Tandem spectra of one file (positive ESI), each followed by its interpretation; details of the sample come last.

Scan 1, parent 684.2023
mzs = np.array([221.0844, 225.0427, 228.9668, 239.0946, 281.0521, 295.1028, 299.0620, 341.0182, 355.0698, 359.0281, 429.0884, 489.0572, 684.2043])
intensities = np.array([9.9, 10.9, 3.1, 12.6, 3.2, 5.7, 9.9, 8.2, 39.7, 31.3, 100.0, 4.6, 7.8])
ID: Likely siloxane background ion. (p = 0.95). Elutes at 26.6 min. Collision energy 23.

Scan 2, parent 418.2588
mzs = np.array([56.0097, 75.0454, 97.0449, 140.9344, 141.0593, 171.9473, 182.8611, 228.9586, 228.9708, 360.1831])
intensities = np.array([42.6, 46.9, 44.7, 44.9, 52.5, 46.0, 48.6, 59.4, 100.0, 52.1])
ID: Ion formula probably C24H36NO5+. This ion alone may not settle the call. Some main peaks are unassigned, so the spectrum may be mixed. Elutes at 26.6 min. Collision energy 23.

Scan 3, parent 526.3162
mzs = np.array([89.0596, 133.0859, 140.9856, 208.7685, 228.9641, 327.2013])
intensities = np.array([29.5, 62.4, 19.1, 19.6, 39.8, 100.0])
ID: No confident match or formula. Elutes at 26.6 min. Collision energy 23.

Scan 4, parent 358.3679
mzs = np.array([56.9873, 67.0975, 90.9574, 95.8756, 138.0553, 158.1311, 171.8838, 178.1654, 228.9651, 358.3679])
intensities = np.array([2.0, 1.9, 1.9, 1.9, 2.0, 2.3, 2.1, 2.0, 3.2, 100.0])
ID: Ion formula probably C22H48NO2+. A better scan would help confirm this. The spectrum may be mixed. Elutes at 26.7 min. Collision energy 23.

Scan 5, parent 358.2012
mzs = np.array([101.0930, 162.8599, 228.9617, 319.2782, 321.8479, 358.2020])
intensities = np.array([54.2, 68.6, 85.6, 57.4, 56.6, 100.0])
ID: Ion formula probably C21H28NO4+. Elutes at 26.7 min. Collision energy 23.

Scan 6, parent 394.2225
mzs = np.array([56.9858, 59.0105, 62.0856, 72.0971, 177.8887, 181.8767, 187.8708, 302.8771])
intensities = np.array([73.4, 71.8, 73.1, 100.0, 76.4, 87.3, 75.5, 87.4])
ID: Ion formula probably C21H32NO6+. This ion alone may not settle the call. Some main peaks are unassigned, so the spectrum may be mixed. Elutes at 26.7 min. Collision energy 23.

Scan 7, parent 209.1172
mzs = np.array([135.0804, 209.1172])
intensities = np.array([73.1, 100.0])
annotation = ["C9H11O+ loss of C3H6O2", "C12H17O3+ (precursor)"]
ID: Ion formula probably C12H17O3+. (p = 0.82). Elutes at 26.7 min. Collision energy 23.
Possible structures for C12H16O3 [M+H]+ (probability): ethyl 2-(4-methoxyphenyl)propanoate, CCOC(=O)C(C)c1ccc(OC)cc1: 0.12; none of these: 0.88

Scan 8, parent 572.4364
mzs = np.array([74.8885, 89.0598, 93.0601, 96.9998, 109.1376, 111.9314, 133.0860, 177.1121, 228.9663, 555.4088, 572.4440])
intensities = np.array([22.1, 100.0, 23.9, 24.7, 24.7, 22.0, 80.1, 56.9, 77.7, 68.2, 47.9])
annotation = ["", "C4H9O2+", "", "", "", "", "C6H13O3+", "C8H17O4+", "", "C28H59O10+ loss of NH3", ""]
ID: Ion formula probably C28H62NO10+. (p = 0.54). Elutes at 26.7 min. Collision energy 23.

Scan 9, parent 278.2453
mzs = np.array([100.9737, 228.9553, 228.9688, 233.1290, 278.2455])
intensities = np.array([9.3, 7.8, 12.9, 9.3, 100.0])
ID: Ion formula probably C16H33NNaO+. This ion alone may not settle the call. Elutes at 26.7 min. Collision energy 23.

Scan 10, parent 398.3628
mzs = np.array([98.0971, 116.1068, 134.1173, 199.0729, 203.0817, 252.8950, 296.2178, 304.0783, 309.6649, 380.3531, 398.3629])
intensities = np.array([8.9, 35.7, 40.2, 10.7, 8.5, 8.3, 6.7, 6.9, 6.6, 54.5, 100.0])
annotation = ["C6H12N+", "C6H14NO+", "C6H16NO2+", "", "", "", "", "", "", "C24H46NO2+ loss of H2O", "C24H48NO3+ (precursor)"]
ID: Tentatively the lipid FA 18:1 amide of diisopropanolamine (C24H47NO3, [M+H]+). (p = 0.51). Elutes at 26.7 min. Collision energy 23.

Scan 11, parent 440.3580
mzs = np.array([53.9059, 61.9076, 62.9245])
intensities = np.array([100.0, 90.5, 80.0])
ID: Composition C22H50NO7+; not identified further. A better scan would help confirm this. Elutes at 26.7 min. Collision energy 23.

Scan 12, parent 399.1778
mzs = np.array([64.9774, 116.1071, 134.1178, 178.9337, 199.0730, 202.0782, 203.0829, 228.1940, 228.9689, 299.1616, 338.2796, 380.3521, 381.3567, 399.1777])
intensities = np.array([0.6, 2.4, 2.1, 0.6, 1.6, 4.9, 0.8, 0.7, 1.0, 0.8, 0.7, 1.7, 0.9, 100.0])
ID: Unknown. Elutes at 26.7 min. Collision energy 23.

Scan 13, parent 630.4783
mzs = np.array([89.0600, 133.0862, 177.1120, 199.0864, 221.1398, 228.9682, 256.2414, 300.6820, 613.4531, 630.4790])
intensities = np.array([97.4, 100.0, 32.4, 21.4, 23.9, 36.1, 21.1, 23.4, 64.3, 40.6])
annotation = ["C4H9O2+", "C6H13O3+", "C8H17O4+", "", "", "", "", "", "C31H65O11+ loss of NH3", "C31H68NO11+ (precursor)"]
ID: Tentatively CCCCCCCCCCCOCCOCCOCCOCCOCCOCCOCCOCCOCCOCCO or a related isomer (C31H64O11, [M+NH4]+). (p = 0.50). Elutes at 26.7 min. Collision energy 23.
Possible structures for C31H64O11 [M+NH4]+ (probability): CCCCCCCCCCCOCCOCCOCCOCCOCCOCCOCCOCCOCCOCCO: 0.50; none of these: 0.50

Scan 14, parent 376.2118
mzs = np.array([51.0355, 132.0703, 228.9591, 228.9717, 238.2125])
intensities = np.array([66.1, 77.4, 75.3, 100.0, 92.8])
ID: Ion formula probably C21H30NO5+. This ion alone may not settle the call. Some main peaks are unassigned, so the spectrum may be mixed. Elutes at 26.8 min. Collision energy 23.

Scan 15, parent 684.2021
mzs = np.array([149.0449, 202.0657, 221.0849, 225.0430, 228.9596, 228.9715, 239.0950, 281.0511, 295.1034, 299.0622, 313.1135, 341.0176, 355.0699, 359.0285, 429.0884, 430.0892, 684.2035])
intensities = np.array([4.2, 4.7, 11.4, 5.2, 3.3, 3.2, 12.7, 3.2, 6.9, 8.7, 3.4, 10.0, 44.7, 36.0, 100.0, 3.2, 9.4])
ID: Likely siloxane background ion. (p = 0.95). Elutes at 26.8 min. Collision energy 23.

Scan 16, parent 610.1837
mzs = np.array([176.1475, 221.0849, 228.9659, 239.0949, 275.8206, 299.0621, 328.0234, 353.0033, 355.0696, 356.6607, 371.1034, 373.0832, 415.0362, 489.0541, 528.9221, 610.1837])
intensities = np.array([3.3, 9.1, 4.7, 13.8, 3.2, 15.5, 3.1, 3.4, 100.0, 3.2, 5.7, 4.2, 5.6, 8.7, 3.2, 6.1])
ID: Likely siloxane background ion. (p = 0.95). Elutes at 26.8 min. Collision energy 23.

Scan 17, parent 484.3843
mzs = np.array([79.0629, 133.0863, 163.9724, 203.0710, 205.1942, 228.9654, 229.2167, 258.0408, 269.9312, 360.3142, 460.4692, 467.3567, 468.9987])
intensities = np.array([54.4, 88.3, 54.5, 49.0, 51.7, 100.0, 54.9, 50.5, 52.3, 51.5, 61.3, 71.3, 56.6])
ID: Ion formula probably C24H54NO8+. A better scan would help confirm this. The spectrum may be mixed. Elutes at 26.8 min. Collision energy 23.

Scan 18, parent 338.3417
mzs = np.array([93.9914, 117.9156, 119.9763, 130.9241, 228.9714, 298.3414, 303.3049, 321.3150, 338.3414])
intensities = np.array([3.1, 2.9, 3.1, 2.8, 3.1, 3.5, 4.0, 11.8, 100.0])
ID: Composition C22H44NO+; not identified further. Elutes at 26.8 min. Collision energy 23.

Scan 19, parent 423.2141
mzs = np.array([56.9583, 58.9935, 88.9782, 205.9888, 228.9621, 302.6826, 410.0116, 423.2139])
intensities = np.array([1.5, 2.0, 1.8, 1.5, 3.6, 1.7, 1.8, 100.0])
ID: Ion formula probably C24H32NaO5+. This ion alone may not settle the call. Elutes at 26.8 min. Collision energy 23.

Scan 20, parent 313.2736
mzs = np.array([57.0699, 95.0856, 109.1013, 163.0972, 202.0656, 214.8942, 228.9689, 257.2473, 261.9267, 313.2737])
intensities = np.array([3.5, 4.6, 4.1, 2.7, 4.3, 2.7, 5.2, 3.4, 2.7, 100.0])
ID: Ion formula probably C19H37O3+. Elutes at 26.8 min. Collision energy 23.

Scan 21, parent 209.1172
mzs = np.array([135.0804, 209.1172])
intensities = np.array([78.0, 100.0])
annotation = ["C9H11O+ loss of C3H6O2", "C12H17O3+ (precursor)"]
ID: C12H17O3+; most likely C12H16O3 as [M+H]+. No structure assigned. (p = 0.84). Elutes at 26.9 min. Collision energy 23.

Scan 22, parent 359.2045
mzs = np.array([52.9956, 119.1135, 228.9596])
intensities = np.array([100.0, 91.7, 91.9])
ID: Ion formula probably C21H28NO4+. What was isolated is the M+1 isotope of that ion. Elutes at 26.9 min. Collision energy 23.

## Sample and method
Species: Homo sapiens
MS platform: Thermo Orbitrap Exploris 240
Preparation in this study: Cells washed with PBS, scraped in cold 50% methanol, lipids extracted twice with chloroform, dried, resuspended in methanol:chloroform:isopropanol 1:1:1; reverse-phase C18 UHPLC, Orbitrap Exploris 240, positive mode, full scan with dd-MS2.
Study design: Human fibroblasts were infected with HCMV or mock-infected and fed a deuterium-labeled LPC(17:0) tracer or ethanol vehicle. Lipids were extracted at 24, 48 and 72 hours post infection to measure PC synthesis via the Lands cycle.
Sample: time: 24 hours post infection; strain: HFF-hTERT fibroblasts; material: cultured fibroblast cells; treatment: mock infection
Title: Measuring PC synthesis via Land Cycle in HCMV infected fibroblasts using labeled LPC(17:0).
